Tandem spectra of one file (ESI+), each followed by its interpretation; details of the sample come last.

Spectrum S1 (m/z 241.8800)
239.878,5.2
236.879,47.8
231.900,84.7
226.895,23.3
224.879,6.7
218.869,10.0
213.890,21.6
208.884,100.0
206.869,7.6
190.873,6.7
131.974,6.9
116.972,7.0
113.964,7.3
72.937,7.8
Likely inorganic or metal-containing ion. Confidence 0.80. Elutes at 9.3 min.

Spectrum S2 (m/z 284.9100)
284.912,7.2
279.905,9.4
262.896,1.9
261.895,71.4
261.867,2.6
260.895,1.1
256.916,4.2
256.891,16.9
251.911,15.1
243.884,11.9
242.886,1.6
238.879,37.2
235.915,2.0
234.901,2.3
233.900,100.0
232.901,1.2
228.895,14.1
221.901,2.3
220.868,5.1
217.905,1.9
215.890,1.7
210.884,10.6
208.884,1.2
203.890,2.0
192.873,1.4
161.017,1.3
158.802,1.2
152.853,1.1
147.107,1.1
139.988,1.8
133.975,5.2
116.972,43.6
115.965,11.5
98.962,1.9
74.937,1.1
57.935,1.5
Likely inorganic or metal-containing ion. Confidence 0.80. Elutes at 9.6 min.

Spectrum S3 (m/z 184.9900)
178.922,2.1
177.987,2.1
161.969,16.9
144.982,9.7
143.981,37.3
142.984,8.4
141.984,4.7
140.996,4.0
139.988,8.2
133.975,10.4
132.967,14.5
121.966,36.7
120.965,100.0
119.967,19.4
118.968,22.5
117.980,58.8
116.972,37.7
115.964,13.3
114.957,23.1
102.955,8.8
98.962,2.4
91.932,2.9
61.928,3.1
Likely inorganic or metal-containing ion. Confidence 0.80. Elutes at 9.7 min.

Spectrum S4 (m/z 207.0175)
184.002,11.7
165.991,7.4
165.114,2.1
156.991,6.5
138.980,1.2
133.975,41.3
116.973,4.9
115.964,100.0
Likely inorganic or metal-containing ion. A better scan would help confirm this. Confidence 0.78. Elutes at 9.7 min.

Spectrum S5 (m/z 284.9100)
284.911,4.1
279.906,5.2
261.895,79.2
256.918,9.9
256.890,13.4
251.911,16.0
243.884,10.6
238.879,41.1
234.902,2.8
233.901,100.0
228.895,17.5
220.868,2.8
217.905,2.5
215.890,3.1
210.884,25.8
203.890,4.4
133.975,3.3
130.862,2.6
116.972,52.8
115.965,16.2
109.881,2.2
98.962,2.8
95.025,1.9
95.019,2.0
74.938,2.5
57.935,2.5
Likely inorganic or metal-containing ion. Confidence 0.80. Elutes at 10.1 min.

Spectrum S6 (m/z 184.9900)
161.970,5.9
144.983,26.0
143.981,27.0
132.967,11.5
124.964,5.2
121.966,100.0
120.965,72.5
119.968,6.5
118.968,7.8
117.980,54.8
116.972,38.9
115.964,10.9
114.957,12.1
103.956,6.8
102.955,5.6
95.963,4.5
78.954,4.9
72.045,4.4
Likely inorganic or metal-containing ion. Confidence 0.80. Elutes at 10.2 min.

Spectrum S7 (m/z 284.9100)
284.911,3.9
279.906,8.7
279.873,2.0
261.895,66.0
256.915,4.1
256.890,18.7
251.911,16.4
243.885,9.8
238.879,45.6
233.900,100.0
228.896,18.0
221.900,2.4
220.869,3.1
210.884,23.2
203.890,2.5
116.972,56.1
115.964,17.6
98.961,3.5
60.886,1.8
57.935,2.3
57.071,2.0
Likely inorganic or metal-containing ion. Confidence 0.80. Elutes at 10.6 min.

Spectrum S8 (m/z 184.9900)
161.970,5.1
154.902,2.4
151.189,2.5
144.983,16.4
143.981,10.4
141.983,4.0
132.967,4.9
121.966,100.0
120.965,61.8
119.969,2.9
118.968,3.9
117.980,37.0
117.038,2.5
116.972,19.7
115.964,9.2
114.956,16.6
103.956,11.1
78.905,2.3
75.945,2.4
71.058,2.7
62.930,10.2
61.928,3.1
Likely inorganic or metal-containing ion. Confidence 0.80. Elutes at 10.7 min.

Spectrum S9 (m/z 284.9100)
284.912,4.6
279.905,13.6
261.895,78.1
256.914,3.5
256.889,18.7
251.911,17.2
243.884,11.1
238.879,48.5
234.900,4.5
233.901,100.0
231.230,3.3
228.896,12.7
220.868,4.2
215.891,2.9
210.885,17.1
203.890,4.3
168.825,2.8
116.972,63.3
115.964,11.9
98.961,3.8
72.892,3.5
Likely inorganic or metal-containing ion. Confidence 0.80. Elutes at 11.1 min.

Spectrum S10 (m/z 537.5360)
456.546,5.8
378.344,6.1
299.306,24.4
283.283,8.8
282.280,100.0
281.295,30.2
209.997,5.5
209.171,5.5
Tentatively N-[2-(hexadecanoylamino)ethyl]hexadecanamide, CCCCCCCCCCCCCCCC(=O)NCCNC(=O)CCCCCCCCCCCCCCC or a related isomer (C34H68N2O2, [M+H]+). Likely class: Fatty Acyls. Confidence 0.53. Elutes at 11.3 min.
Peak assignments: m/z 299.306 C18H39N2O+; m/z 282.280 C18H36NO+; m/z 281.295 C18H37N2+
Ranked candidates for C34H68N2O2 [M+H]+: N-[2-(hexadecanoylamino)ethyl]hexadecanamide, CCCCCCCCCCCCCCCC(=O)NCCNC(=O)CCCCCCCCCCCCCCC (53%); none of these (47%)

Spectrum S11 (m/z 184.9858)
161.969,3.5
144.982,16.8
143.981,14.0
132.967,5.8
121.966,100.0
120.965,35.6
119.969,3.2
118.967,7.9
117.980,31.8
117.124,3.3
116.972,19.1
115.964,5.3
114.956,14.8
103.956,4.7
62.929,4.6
Likely inorganic or metal-containing ion. Confidence 0.80. Elutes at 11.3 min.

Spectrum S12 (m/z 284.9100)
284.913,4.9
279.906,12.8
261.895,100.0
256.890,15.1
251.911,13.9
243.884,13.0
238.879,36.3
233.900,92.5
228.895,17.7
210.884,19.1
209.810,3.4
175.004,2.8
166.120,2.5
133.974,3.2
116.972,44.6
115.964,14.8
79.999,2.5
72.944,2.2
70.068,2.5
Likely inorganic or metal-containing ion. Confidence 0.80. Elutes at 11.6 min.

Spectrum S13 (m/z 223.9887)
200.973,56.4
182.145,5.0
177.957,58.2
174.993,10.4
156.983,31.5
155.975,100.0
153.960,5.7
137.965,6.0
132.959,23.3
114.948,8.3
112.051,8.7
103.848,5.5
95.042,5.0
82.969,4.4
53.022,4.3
Likely inorganic or metal-containing ion. Confidence 0.80. Elutes at 11.7 min.

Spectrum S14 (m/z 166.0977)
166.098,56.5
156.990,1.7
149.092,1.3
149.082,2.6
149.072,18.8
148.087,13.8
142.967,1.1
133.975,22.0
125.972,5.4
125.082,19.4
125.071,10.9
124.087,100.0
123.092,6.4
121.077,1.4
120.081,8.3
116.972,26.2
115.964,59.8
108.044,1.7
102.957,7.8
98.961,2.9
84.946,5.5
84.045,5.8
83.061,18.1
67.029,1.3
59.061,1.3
C8H12N3O+; most likely C8H11N3O as [M+H]+. No structure assigned. A better scan would help confirm this. Confidence 0.91. Elutes at 11.7 min.
Peak assignments: m/z 166.098 C8H12N3O+ precursor; m/z 149.072 C8H9N2O+; m/z 148.087 C8H10N3+; m/z 125.071 C6H9N2O+; m/z 124.087 C6H10N3+; m/z 123.092 C7H11N2+; m/z 84.045 C4H6NO+; m/z 83.061 C4H7N2+

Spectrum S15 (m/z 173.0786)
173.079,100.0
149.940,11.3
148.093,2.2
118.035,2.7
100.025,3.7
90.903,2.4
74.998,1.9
Likely inorganic or metal-containing ion. A better scan would help confirm this. Confidence 0.78. Elutes at 11.7 min.

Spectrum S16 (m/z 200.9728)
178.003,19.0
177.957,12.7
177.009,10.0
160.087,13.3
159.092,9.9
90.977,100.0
Likely inorganic or metal-containing ion. Confidence 0.80. Elutes at 11.7 min.

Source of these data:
Organism: Mus musculus
Mass spectrometer: Q Exactive
Material: duodenum
Extract: methanol-water (1:1)
Method: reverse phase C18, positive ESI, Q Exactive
Data set: ABX 3D Mouse Plates 1-16
Tags: 3DMouse
